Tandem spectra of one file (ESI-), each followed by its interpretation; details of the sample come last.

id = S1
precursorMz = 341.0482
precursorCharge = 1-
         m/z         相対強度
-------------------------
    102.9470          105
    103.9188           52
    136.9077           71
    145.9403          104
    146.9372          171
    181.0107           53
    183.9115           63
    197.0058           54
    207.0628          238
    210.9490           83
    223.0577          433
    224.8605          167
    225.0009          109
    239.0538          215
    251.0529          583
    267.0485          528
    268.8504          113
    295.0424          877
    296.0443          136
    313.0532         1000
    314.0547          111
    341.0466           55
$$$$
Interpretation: Losses from the precursor: CO to 313.0532, CH2O2 to 295.0424, C2H2O3 to 267.0485. Observed at 36.8 min. CE 30.

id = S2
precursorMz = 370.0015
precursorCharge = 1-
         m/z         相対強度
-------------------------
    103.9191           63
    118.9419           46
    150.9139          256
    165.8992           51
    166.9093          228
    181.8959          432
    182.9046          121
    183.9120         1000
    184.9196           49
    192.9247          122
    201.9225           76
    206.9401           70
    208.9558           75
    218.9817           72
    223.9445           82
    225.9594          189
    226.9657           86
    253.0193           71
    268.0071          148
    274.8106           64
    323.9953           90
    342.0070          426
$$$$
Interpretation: Likely inorganic or metal-containing ion. Observed at 38.2 min. CE 30.

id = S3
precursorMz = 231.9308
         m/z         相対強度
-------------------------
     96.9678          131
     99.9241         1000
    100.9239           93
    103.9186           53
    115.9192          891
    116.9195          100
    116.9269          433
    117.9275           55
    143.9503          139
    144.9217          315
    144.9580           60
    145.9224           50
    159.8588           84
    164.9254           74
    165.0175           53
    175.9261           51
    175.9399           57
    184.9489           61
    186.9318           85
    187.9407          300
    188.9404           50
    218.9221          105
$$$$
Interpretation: Likely inorganic or metal-containing ion. Observed at 36.9 min. CE 30.

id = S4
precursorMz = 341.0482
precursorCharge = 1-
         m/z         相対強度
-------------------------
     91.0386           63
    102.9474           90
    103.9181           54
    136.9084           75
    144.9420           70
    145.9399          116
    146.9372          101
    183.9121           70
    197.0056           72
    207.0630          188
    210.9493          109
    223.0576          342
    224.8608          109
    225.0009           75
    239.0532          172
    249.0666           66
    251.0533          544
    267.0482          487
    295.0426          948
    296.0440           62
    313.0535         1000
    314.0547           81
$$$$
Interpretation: Losses from the precursor: CO to 313.0535, CH2O2 to 295.0426, C2H2O3 to 267.0482. Tentative formulas, best first: C9H13N2O12- (63% of fragment height). Observed at 37.0 min. CE 30.

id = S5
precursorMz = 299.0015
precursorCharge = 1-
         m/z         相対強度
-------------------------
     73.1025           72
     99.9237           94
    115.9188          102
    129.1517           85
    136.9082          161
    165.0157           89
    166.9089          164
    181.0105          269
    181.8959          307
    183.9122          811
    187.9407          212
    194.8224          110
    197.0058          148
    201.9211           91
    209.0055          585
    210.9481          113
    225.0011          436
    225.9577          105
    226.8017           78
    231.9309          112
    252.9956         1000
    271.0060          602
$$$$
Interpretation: Losses from the precursor: CH2O2 to 252.9956, C2H2O3 to 225.0011. Observed at 36.9 min. CE 30.

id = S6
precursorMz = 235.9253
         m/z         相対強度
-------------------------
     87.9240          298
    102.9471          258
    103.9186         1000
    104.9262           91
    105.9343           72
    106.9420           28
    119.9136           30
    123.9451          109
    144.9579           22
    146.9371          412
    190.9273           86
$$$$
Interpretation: Likely inorganic or metal-containing ion. Observed at 37.3 min. CE 30.

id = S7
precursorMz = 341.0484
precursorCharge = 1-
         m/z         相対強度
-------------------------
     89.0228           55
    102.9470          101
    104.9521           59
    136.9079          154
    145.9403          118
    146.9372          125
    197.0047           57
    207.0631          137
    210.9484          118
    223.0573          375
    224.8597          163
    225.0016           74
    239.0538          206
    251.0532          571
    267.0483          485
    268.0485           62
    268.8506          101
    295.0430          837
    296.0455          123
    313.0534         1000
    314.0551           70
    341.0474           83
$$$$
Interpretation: Losses from the precursor: CO to 313.0534, CH2O2 to 295.0430, C2H2O3 to 267.0483. Tentative formulas, best first: C10H17N2O7S2- (57% of fragment height). Assuming C10H17N2O7S2-: peaks explained: 313.0534 C9H17N2O6S2-, 295.0430 C9H15N2O5S2-, 267.0483 C8H15N2O4S2-, 251.0532 C8H15N2O3S2-, 239.0538 C7H15N2O3S2-, 225.0016 C5H9N2O4S2-, 223.0573 C6H11N2O7-. Observed at 37.6 min. CE 30.

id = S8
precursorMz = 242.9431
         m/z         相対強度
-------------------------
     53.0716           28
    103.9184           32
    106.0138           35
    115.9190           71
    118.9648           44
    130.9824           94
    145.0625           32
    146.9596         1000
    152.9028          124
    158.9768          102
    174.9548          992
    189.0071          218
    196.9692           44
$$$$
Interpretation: Likely inorganic or metal-containing ion. This scan alone may not settle the call. Observed at 37.9 min. CE 30.

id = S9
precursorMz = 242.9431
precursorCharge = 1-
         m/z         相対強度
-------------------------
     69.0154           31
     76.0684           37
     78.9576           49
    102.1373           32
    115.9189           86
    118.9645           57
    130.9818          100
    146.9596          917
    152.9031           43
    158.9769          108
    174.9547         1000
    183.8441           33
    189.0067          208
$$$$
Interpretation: Likely inorganic or metal-containing ion. This scan alone may not settle the call. Observed at 37.4 min. CE 30.

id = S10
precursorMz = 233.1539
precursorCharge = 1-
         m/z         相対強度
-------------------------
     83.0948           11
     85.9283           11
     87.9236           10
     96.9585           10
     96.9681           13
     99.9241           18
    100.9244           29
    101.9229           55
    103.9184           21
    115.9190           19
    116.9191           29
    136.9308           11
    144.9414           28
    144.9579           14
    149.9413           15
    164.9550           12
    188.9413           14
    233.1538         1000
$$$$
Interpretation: Likely inorganic or metal-containing ion. Observed at 37.3 min. CE 30.

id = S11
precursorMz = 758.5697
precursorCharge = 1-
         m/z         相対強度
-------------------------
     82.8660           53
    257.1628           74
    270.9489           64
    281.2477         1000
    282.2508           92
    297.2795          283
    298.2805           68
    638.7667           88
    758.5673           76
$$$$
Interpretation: Best ion formula, uncertain: C42H81NO8P-. Observed at 37.9 min. CE 30.

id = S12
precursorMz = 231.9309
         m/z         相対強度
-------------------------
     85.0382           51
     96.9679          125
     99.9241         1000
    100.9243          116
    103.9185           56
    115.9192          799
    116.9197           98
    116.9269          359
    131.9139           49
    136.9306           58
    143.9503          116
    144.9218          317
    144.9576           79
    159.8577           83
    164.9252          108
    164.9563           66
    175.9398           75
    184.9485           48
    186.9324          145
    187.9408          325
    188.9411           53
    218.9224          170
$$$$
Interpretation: Likely inorganic or metal-containing ion. Observed at 38.1 min. CE 30.

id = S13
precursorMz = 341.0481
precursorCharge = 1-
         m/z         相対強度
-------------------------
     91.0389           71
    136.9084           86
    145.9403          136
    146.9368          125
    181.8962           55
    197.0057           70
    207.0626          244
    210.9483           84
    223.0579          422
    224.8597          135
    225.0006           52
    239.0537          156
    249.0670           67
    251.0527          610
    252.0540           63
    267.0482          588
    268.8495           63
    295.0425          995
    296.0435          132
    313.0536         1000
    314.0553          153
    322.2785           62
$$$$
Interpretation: Losses from the precursor: CO to 313.0536, CH2O2 to 295.0425, C2H2O3 to 267.0482. Tentative formulas, best first: C9H13N2O12- (55% of fragment height). Observed at 37.3 min. CE 30.

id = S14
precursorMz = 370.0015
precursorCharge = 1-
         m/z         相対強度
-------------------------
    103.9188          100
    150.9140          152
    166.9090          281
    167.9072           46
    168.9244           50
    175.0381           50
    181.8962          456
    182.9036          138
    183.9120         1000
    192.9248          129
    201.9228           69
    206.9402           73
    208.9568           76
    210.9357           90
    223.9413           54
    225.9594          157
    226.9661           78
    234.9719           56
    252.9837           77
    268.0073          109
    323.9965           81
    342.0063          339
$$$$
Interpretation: Likely inorganic or metal-containing ion. Observed at 37.1 min. CE 30.

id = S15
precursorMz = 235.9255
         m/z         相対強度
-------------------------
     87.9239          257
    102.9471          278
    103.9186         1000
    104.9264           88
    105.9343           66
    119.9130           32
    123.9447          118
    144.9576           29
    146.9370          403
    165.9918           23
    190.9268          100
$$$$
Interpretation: Likely inorganic or metal-containing ion. Observed at 37.8 min. CE 30.

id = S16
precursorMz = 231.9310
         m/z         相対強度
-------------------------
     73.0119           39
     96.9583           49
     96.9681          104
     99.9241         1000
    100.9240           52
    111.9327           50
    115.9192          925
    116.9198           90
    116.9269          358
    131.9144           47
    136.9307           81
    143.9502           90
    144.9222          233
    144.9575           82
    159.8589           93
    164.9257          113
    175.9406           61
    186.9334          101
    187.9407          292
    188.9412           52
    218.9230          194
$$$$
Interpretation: Likely inorganic or metal-containing ion. Observed at 37.5 min. CE 30.

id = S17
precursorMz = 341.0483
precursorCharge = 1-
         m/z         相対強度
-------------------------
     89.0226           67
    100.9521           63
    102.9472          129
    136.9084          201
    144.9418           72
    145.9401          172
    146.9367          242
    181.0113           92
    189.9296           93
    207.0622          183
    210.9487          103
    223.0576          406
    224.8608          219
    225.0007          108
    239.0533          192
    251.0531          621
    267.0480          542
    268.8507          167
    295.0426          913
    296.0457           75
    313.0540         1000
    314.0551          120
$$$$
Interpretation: Losses from the precursor: CO to 313.0540, CH2O2 to 295.0426, C2H2O3 to 267.0480. Tentative formulas, best first: C9H13N2O12- (55% of fragment height). Observed at 38.1 min. CE 30.

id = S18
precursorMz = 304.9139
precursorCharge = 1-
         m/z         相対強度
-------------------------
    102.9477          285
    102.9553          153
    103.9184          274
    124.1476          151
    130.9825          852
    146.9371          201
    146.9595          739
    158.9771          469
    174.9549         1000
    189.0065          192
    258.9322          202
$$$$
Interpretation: Likely inorganic or metal-containing ion. Observed at 38.1 min. CE 30.

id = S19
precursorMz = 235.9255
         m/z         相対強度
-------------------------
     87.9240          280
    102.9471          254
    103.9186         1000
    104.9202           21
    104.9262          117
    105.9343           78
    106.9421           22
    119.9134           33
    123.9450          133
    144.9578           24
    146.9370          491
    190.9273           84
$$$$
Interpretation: Likely inorganic or metal-containing ion. Observed at 37.5 min. CE 30.

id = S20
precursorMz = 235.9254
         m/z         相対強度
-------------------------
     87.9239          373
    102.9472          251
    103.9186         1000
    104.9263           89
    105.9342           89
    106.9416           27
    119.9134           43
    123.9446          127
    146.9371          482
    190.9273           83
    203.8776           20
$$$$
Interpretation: Likely inorganic or metal-containing ion. Observed at 38.1 min. CE 30.

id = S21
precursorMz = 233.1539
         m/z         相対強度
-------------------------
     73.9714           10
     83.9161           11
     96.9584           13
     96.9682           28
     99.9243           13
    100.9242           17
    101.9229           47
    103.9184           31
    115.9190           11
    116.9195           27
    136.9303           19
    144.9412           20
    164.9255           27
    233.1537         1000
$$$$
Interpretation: Likely inorganic or metal-containing ion. Observed at 37.0 min. CE 30.

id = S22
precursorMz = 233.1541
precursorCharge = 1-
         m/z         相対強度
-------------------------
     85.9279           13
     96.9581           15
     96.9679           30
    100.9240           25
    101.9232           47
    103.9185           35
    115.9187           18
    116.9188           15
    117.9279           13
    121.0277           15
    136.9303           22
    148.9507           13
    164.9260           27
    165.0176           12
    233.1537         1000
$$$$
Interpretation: Likely inorganic or metal-containing ion. Observed at 37.9 min. CE 30.

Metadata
Study organism: Reticulitermes speratus
Mass spectrometer: Q Exactive
Sample metadata: isolate: WMC_MT548; tissue: Worker midgut content; organism: Reticulitermes speratus
